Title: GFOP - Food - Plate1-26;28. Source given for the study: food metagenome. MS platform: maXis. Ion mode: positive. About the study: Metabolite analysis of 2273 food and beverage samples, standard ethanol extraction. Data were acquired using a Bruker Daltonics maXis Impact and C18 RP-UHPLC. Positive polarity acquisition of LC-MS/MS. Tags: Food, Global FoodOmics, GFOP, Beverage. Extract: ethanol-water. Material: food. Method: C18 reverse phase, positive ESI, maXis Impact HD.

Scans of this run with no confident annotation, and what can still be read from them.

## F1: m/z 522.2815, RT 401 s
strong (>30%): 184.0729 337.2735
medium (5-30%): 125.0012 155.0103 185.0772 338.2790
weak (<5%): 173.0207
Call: Tentatively the lipid LPS 18:2 (C24H44NO9P, [M+H]+).

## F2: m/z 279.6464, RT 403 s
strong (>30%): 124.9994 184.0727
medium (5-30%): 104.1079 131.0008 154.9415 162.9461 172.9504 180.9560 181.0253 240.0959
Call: No confident match or formula.

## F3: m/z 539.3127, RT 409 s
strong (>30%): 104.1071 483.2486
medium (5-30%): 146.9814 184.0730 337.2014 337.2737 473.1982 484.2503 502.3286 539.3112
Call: Losses from the precursor: C4H8 to 483.2486. Low-mass fragments fit 104.1071 C5H14NO+. Commonly read as 104.1071 (choline), though other structures fit.

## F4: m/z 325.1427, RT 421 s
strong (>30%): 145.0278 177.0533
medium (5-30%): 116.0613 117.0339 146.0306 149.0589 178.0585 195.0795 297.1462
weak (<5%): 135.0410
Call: C20H21O4+; most likely C20H20O4 as [M+H]+. No structure assigned. Class: Cinnamic acids and derivatives.
Ranked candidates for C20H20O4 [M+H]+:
  CC=CC#CC#CCCCOC(=O)C=Cc1ccc(O)c(OC)c1 0.30
  other 0.70

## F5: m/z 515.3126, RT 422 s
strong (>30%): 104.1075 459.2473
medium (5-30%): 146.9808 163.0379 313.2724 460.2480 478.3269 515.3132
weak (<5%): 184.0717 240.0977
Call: Losses from the precursor: C4H8 to 459.2473. Low-mass fragments fit 104.1075 C5H14NO+. Commonly read as 104.1075 (choline), though other structures fit.

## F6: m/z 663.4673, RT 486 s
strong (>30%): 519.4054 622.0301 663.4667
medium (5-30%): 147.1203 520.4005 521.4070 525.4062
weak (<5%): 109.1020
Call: Best ion formula, uncertain: C33H68NaO11+. This ion alone may not settle the call.

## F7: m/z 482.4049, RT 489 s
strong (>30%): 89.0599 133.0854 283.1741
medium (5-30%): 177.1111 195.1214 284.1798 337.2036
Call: C25H56NO7+; most likely C25H52O7 as [M+NH4]+. No structure assigned. Class: Organooxygen compounds.
Ranked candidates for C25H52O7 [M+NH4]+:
  CCCCCCCCCCCCCOCCOCCOCCOCCOCCOCCO 0.24
  CCCCCCCCCCCC(C)OCCOCCOCCOCCOCCOCCO (in silico) 0.08
  other 0.68

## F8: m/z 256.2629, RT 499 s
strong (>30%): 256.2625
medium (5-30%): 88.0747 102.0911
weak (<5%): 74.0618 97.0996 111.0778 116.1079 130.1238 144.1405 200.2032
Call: C16H34NO+; most likely C16H33NO as [M+H]+. No structure assigned. A better scan would help confirm this.
Ranked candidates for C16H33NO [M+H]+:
  Palmitamide, CCCCCCCCCCCCCCCC(N)=O 0.29
  N,N-dimethyltetradecanamide, CCCCCCCCCCCCCC(=O)N(C)C 0.10
  other 0.61

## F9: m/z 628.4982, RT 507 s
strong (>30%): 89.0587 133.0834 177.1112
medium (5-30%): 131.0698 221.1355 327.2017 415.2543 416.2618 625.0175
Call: C32H70NO10+; most likely C32H66O10 as [M+NH4]+. No structure assigned. Class: Organooxygen compounds.
Ranked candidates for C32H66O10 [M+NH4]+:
  CCCCCCCCCCCCCCOCCOCCOCCOCCOCCOCCOCCOCCOCCO 0.51
  other 0.49

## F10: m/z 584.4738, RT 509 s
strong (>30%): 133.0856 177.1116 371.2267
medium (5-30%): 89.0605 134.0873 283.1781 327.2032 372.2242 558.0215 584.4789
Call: Tentatively CCCCCCCCCCCCCCOCCOCCOCCOCCOCCOCCOCCOCCO or a related isomer (C30H62O9, [M+NH4]+).
Ranked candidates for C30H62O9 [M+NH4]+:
  CCCCCCCCCCCCCCOCCOCCOCCOCCOCCOCCOCCOCCO 0.57
  other 0.43

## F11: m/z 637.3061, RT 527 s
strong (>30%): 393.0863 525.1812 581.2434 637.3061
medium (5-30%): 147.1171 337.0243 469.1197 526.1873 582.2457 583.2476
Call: Losses from the precursor: C4H8 to 581.2434. Best ion formula, uncertain: C33H51O8P2+.
Ranked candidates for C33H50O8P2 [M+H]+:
  CC(C)(C)c1ccc(OP2(=O)OCC3(CO2)COP(=O)(Oc2ccc(C(C)(C)C)cc2C(C)(C)C)OC3)c(C(C)(C)C)c1 0.47
  other 0.53

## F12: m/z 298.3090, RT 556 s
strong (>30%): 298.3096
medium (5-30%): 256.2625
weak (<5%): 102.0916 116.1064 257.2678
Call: Losses from the precursor: C3H6 to 256.2625. Tentatively N-ethylheptadecanamide, CCCCCCCCCCCCCCCCC(=O)NCC or a related isomer (C19H39NO, [M+H]+).

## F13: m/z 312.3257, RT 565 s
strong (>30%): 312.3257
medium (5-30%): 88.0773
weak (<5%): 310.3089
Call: Composition C20H42NO+; not identified further. A better scan would help confirm this.

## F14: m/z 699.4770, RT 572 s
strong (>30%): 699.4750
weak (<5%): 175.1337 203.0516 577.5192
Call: Best ion formula, uncertain: C40H68NaO8+. A better scan would help confirm this.

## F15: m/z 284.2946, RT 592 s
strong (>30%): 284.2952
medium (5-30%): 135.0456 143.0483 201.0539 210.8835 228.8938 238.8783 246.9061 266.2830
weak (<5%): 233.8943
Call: Losses from the precursor: H2O to 266.2830. Best ion formula, uncertain: C18H38NO+.

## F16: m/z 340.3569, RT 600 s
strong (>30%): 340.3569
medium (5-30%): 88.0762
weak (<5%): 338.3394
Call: C22H46NO+; most likely C22H45NO as [M+H]+. No structure assigned.
Ranked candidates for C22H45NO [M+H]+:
  4-octadecylmorpholine, CCCCCCCCCCCCCCCCCCN1CCOCC1 0.15
  N-octadecylbutanamide, CCCCCCCCCCCCCCCCCCNC(=O)CCC 0.04
  other 0.81

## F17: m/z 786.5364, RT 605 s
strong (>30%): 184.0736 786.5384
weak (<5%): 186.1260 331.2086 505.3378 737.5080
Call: Best ion formula, uncertain: C46H77NO7P+. A better scan would help confirm this.

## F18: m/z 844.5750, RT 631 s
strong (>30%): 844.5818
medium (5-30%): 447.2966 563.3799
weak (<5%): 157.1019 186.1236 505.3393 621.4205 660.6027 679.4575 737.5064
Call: Best ion formula, uncertain: C47H84NNaO8P+.

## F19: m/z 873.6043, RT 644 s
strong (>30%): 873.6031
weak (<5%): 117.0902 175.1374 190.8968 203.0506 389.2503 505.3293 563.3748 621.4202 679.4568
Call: Best ion formula, uncertain: C50H86N2O8P+. A better scan would help confirm this.

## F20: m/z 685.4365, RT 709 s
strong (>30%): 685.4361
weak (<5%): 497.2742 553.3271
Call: Best ion formula, uncertain: C42H63NaO4P+. This ion alone may not settle the call.

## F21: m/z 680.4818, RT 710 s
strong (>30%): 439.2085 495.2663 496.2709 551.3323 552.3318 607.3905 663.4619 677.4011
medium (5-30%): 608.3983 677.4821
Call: [M+NH4]+ of C42H63O4P, probably Tris(2,4-di-tert-butylphenyl)phosphate, CC(C)(C)c1ccc(OP(=O)(Oc2ccc(C(C)(C)C)cc2C(C)(C)C)Oc2ccc(C(C)(C)C)cc2C(C)(C)C)c(C(C)(C)C)c1. Class: Organic phosphoric acids and derivatives.
Ranked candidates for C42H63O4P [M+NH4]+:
  Tris(2,4-di-tert-butylphenyl)phosphate, CC(C)(C)c1ccc(OP(=O)(Oc2ccc(C(C)(C)C)cc2C(C)(C)C)Oc2ccc(C(C)(C)C)cc2C(C)(C)C)c(C(C)(C)C)c1 0.82
  other 0.18

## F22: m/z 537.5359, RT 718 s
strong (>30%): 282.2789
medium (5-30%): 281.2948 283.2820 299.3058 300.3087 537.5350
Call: Tentatively N-[2-(hexadecanoylamino)ethyl]hexadecanamide, CCCCCCCCCCCCCCCC(=O)NCCNC(=O)CCCCCCCCCCCCCCC or a related isomer (C34H68N2O2, [M+H]+). Class: Fatty Acyls.
Ranked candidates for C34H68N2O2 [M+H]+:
  N-[2-(hexadecanoylamino)ethyl]hexadecanamide, CCCCCCCCCCCCCCCC(=O)NCCNC(=O)CCCCCCCCCCCCCCC 0.68
  other 0.32

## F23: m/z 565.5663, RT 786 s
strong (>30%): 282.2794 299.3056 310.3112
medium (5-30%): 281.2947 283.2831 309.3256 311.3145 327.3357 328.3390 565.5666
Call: Tentatively N-[2-(hexadecanoylamino)ethyl]octadecanamide, CCCCCCCCCCCCCCCCCC(=O)NCCNC(=O)CCCCCCCCCCCCCCC or a related isomer (C36H72N2O2, [M+H]+). Class: Fatty Acyls.
Ranked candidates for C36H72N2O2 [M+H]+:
  N-[2-(hexadecanoylamino)ethyl]octadecanamide, CCCCCCCCCCCCCCCCCC(=O)NCCNC(=O)CCCCCCCCCCCCCCC 0.64
  other 0.36

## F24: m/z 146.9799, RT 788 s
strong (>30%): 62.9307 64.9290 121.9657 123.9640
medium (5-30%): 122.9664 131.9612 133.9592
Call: Reads as inorganic or metal-containing ion.

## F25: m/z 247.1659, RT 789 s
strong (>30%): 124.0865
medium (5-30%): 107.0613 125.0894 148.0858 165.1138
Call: Best ion formula, uncertain: C12H19N6+.

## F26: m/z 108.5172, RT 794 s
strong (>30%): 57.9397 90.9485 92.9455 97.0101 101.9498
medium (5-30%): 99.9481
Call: Reads as inorganic or metal-containing ion.

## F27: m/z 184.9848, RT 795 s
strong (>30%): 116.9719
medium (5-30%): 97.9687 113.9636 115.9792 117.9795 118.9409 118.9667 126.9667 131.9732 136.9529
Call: Reads as inorganic or metal-containing ion.

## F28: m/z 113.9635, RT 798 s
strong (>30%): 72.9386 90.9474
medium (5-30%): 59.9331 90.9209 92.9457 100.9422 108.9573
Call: Reads as inorganic or metal-containing ion.

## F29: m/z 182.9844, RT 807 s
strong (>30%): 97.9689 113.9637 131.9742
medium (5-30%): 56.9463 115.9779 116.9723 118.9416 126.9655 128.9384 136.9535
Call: Reads as inorganic or metal-containing ion.
